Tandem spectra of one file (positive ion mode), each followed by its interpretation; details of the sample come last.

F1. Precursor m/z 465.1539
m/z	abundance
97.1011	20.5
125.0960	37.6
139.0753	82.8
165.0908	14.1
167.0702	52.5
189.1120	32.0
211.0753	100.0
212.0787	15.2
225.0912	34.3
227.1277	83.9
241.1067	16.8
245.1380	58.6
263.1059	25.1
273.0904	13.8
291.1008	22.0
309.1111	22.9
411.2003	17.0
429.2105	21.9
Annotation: By mass alone: 97.1011 C7H13+. Formula candidates: C26H25O8+ 0.39. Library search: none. It comes off at 2.7 min.

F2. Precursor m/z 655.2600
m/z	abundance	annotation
81.0336	3.3
97.0285	1.7
107.0491	14.5	C7H7O+
127.0389	1.8
133.0647	3.7
145.0284	16.3	C9H5O2+
177.0547	100.0	C10H9O3+
178.0581	9.3
181.0499	2.6
187.1119	2.7
195.0650	2.3
339.1071	4.7	C16H19O8+
485.1758	2.4
501.1709	2.0
503.1848	3.6
519.1804	3.2
585.2291	2.4
601.2247	1.8
Annotation: Tentative composition C31H43O15+. Confidence 0.72. It comes off at 2.7 min.

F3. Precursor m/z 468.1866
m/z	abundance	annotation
81.0337	9.7	C5H5O+
85.0285	12.0	C4H5O2+
95.0491	7.7	C6H7O+
95.0855	8.8	C7H11+
97.0284	11.7	C5H5O2+
99.0440	13.1	C5H7O2+
105.0335	90.1	C7H5O+
109.0284	15.1	C6H5O2+
123.0437	17.2	C7H7O2+
125.0961	11.0
127.0389	15.3	C6H7O3+
153.0546	28.7	C8H9O3+
185.0808	100.0	C9H13O4+
186.0842	9.3
211.0759	8.1	C14H11O2+
249.0754	32.2	C13H13O5+
251.1253	33.9
267.0865	12.0	C13H15O6+
Annotation: Ion C22H30NO10+, likely [M+NH4]+ of C22H26O10; structure open. Confidence 0.81. It comes off at 2.7 min.

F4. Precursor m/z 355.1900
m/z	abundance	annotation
81.0700	36.9	C6H9+
93.0698	37.4	C7H9+
95.0491	39.3	C6H7O+
95.0854	34.5	C7H11+
99.0440	32.0	C5H7O2+
107.0491	56.8	C7H7O+
107.0855	100.0	C8H11+
109.0648	31.8	C7H9O+
121.1011	38.5
123.0803	33.1
125.0960	60.0
127.1116	42.3	C8H15O+
133.0649	45.7	C9H9O+
147.0803	31.9	C10H11O+
149.0961	32.9	C10H13O+
167.1066	72.2	C10H15O2+
211.0754	58.7	C14H11O2+
281.1534	44.4	C19H21O2+ (C3H6O2 lost)
Annotation: Tentative composition C22H27O4+. Confidence 0.81. It comes off at 2.9 min.

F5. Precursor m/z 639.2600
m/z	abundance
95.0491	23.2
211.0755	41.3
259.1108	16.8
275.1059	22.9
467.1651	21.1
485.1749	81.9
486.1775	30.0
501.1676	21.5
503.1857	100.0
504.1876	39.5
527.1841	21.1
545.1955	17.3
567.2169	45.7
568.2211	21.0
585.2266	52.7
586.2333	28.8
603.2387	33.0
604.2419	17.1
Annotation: Losses from the precursor: 2 H2O to 603.2387, 3 H2O to 585.2266. Formula: undetermined. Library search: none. It comes off at 2.9 min.

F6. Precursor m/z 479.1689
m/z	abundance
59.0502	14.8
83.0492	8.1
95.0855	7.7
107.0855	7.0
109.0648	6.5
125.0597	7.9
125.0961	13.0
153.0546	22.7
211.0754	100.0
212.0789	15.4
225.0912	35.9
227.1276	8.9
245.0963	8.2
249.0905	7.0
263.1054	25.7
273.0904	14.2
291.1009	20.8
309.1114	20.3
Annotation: By mass alone: 107.0855 C8H11+, 95.0855 C7H11+, 59.0502 C3H7O+. Formula candidates: C27H27O8+ 0.36. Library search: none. It comes off at 2.9 min.

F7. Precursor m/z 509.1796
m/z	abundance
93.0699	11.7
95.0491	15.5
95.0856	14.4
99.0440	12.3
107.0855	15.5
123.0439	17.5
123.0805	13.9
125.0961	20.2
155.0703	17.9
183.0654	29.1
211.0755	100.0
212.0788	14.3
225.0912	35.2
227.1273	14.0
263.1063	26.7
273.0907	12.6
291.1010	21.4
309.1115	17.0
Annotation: By mass alone: 107.0855 C8H11+, 95.0856 C7H11+, 93.0699 C7H9+. Formula candidates: C28H29O9+ 0.28. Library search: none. It comes off at 2.9 min.

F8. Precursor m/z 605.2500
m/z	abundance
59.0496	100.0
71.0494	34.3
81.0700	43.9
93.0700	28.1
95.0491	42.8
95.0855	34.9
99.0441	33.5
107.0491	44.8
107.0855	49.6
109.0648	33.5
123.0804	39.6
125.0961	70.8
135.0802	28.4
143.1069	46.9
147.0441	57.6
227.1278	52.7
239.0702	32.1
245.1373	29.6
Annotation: By mass alone: 107.0855 C8H11+, 95.0855 C7H11+, 93.0700 C7H9+, 81.0700 C6H9+, 59.0496 C3H7O+. Formula candidates: C38H37O7+ 0.08. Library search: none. It comes off at 3.0 min.

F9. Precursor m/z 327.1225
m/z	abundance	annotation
59.0496	32.0	C3H7O+
71.0494	33.4	C4H7O+
81.0700	35.1	C6H9+
83.0492	80.2	C5H7O+
93.0699	44.2	C7H9+
95.0855	44.2	C7H11+
99.0440	100.0	C5H7O2+
99.0804	28.7	C6H11O+
107.0855	50.6	C8H11+
123.0804	36.6
125.0960	49.6
135.0804	29.0	C9H11O+
149.0597	54.6	C9H9O2+
151.1117	32.9
153.0909	36.3	C9H13O2+
225.0546	72.2	C14H9O3+
291.1946	34.9
327.1216	70.8	C19H19O5+ precursor
Annotation: Tentative composition C19H19O5+. Confidence 0.53. It comes off at 3.0 min.

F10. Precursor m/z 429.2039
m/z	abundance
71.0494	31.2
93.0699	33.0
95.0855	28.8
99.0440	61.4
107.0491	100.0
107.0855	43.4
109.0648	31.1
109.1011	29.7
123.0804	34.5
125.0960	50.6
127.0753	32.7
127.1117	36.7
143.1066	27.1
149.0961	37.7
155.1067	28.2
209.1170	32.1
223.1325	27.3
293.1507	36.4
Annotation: By mass alone: 109.1011 C8H13+, 107.0855 C8H11+, 95.0855 C7H11+, 93.0699 C7H9+. Formula candidates: C21H34O7P+ 0.40; C28H29O4+ 0.20. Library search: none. It comes off at 3.0 min.

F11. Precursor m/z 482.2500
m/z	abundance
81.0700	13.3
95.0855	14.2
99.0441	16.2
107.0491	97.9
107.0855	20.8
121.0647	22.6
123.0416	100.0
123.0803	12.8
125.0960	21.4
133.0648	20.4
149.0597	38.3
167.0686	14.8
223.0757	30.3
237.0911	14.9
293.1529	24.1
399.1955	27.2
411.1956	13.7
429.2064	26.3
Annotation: By mass alone: 107.0855 C8H11+, 95.0855 C7H11+, 81.0700 C6H9+. Formula: undetermined. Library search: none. It comes off at 3.0 min.

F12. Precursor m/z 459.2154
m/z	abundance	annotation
59.0496	30.3	C3H7O+
71.0494	11.5	C4H7O+
95.0855	9.3	C7H11+
99.0440	15.6	C5H7O2+
107.0491	23.8	C7H7O+
125.0960	11.2
131.0490	9.4	C9H7O+
133.0647	18.1	C9H9O+
137.0597	100.0	C8H9O2+
147.0803	11.7	C10H11O+
161.0597	17.2	C10H9O2+
187.1116	10.8	C13H15O+
235.0750	9.3	C16H11O2+
253.0855	16.1	C16H13O3+
293.1528	29.8	C20H21O2+
429.2061	14.4	C28H29O4+ (CH2O lost)
441.2048	16.5	C29H29O4+ (H2O lost)
459.2197	11.2	C29H31O5+ precursor
Annotation: Tentative composition C29H31O5+. Confidence 0.67. It comes off at 3.0 min.

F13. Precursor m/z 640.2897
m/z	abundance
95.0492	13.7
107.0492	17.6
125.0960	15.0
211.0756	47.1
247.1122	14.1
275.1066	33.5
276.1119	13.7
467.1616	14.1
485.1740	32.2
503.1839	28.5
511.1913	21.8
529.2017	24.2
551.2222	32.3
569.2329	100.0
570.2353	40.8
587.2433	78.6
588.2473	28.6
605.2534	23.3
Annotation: Losses from the precursor: H2O + NH3 to 605.2534. Formula: undetermined. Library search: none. It comes off at 3.1 min.

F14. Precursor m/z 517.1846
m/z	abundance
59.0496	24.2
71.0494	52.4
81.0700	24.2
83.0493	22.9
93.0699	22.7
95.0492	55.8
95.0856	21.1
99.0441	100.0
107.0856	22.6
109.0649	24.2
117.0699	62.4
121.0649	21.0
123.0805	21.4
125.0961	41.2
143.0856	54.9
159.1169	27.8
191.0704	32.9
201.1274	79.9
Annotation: By mass alone: 159.1169 C12H15+, 143.0856 C11H11+, 117.0699 C9H9+, 107.0856 C8H11+, 95.0856 C7H11+, 93.0699 C7H9+, 81.0700 C6H9+, 59.0496 C3H7O+. Formula candidates: C30H29O8+ 0.19. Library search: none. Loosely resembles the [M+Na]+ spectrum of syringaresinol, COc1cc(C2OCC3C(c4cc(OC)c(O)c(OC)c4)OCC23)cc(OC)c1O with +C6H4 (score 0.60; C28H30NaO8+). It comes off at 3.2 min.

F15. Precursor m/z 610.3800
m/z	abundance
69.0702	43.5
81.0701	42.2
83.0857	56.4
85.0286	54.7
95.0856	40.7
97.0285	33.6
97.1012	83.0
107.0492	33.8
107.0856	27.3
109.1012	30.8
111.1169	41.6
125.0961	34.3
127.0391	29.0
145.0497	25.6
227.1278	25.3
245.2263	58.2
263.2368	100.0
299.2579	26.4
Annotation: By mass alone: 111.1169 C8H15+, 109.1012 C8H13+, 107.0856 C8H11+, 97.1012 C7H13+, 95.0856 C7H11+, 85.0286 C4H5O2+, 83.0857 C6H11+, 81.0701 C6H9+, 69.0702 C5H9+. Formula candidates: C29H56NO12+ 0.20. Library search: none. It comes off at 3.2 min.

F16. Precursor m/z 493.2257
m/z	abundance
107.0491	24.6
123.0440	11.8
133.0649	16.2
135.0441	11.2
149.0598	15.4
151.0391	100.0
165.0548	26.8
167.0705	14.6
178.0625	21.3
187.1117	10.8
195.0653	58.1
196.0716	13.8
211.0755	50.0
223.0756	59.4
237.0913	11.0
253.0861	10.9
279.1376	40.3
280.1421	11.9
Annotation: Formula candidates: C26H39O5P2+ 0.20. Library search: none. It comes off at 3.2 min.

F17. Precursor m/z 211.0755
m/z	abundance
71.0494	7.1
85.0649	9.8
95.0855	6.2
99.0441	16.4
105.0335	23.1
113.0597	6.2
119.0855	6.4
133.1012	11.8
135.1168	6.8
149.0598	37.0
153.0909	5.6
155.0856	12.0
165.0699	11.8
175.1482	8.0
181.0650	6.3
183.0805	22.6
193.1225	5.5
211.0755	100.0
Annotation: The ion is C14H11O2+. It comes off at 3.3 min.

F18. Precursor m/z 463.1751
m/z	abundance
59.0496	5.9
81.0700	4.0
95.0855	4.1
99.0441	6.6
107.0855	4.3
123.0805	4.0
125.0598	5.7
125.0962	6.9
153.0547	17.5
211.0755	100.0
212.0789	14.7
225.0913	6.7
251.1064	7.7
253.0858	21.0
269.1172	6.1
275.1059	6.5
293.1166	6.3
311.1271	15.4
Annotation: By mass alone: 59.0496 C3H7O+. Formula candidates: C27H27O7+ 0.39. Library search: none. It comes off at 3.3 min.

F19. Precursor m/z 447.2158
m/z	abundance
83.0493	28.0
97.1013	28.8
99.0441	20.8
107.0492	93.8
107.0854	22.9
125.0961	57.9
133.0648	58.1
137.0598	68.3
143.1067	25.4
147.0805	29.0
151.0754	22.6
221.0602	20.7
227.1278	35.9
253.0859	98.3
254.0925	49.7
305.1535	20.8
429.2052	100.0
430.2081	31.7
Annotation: Losses from the precursor: H2O to 429.2052. Formula candidates: C28H31O5+ 0.72; C23H31N2O7+ 0.11; C20H35N2O7S+ 0.09. Under C28H31O5+: main product ions: 429.2052 C28H29O4+, 305.1535 C21H21O2+, 253.0859 C16H13O3+, 227.1278 C12H19O4+, 221.0602 C15H9O2+, 151.0754 C9H11O2+, 147.0805 C10H11O+, 143.1067 C8H15O2+, 137.0598 C8H9O2+, 133.0648 C9H9O+, 107.0854 C8H11+, 107.0492 C7H7O+, 99.0441 C5H7O2+, 97.1013 C7H13+, 83.0493 C5H7O+. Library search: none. It comes off at 3.4 min.

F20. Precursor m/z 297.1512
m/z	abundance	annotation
57.0703	22.7	C4H9+
67.0546	16.6	C5H7+
81.0700	23.4	C6H9+
83.0856	15.2	C6H11+
95.0855	27.0	C7H11+
107.0855	15.7	C8H11+
109.0648	15.9	C7H9O+
109.1012	16.0	C8H13+
111.0804	18.4	C7H11O+
121.1011	16.5
127.1117	19.3	C8H15O+
133.0648	100.0	C9H9O+
135.0440	22.1	C8H7O2+
135.1168	16.1	C10H15+
137.0597	27.5	C8H9O2+
225.0911	22.1
279.1378	14.9
297.1483	15.3	C16H25O3S+ precursor
Annotation: Tentative composition C16H25O3S+. Confidence 0.58. It comes off at 3.4 min.

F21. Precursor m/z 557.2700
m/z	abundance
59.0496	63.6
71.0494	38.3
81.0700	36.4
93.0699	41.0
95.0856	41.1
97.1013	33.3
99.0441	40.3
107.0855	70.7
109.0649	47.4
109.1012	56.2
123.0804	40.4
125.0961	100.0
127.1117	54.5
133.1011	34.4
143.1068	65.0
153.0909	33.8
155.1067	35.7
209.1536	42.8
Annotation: By mass alone: 133.1011 C10H13+, 109.1012 C8H13+, 107.0855 C8H11+, 97.1013 C7H13+, 95.0856 C7H11+, 93.0699 C7H9+, 81.0700 C6H9+, 59.0496 C3H7O+. Formula candidates: C24H46O12P+ 0.18. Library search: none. It comes off at 3.5 min.

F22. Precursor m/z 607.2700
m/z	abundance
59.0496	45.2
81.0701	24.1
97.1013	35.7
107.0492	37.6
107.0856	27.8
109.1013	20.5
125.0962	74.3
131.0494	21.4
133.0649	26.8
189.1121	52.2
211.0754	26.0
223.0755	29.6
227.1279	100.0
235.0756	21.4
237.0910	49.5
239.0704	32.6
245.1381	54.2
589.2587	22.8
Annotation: Losses from the precursor: H2O to 589.2587. By mass alone: 109.1013 C8H13+, 107.0856 C8H11+, 97.1013 C7H13+, 81.0701 C6H9+, 59.0496 C3H7O+. Formula candidates: C38H39O7+ 0.46; C26H43N2O14+ 0.28. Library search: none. It comes off at 3.5 min.

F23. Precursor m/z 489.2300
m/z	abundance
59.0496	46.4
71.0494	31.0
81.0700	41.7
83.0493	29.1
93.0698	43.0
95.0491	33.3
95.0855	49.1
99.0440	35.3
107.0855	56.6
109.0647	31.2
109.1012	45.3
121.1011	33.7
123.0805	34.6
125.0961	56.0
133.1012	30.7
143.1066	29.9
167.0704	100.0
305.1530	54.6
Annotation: By mass alone: 133.1012 C10H13+, 109.1012 C8H13+, 107.0855 C8H11+, 95.0855 C7H11+, 93.0698 C7H9+, 81.0700 C6H9+, 59.0496 C3H7O+. Formula candidates: C27H37O6S+ 0.11. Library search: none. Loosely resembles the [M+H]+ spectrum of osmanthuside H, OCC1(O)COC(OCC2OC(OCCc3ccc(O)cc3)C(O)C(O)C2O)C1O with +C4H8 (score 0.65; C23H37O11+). It comes off at 3.5 min.

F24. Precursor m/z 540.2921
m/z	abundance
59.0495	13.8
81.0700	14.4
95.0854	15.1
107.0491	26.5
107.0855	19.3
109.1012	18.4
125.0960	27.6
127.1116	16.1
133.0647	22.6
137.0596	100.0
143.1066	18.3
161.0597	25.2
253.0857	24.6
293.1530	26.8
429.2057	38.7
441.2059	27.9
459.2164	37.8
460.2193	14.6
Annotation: By mass alone: 109.1012 C8H13+, 107.0855 C8H11+, 95.0854 C7H11+, 81.0700 C6H9+, 59.0495 C3H7O+. Formula candidates: C24H47NO10P+ 0.22; C29H43NNaO7+ 0.11. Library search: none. It comes off at 3.6 min.

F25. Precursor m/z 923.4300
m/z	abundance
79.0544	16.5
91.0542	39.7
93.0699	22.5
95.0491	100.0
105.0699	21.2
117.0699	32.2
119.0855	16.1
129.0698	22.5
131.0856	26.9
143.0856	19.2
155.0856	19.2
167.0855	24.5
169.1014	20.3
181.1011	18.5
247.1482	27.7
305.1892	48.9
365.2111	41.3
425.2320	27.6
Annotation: By mass alone: 169.1014 C13H13+, 155.0856 C12H11+, 143.0856 C11H11+, 131.0856 C10H11+, 129.0698 C10H9+, 119.0855 C9H11+, 117.0699 C9H9+, 105.0699 C8H9+, 93.0699 C7H9+, 91.0542 C7H7+, 79.0544 C6H7+. Formula: undetermined. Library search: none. It comes off at 3.6 min.

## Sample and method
Organism: Homo sapiens
MS platform: Q Exactive
Material: oral cavity swab
Method: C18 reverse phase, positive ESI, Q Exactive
Extract: ethanol-water (9:1)
Time: day 8
MassIVE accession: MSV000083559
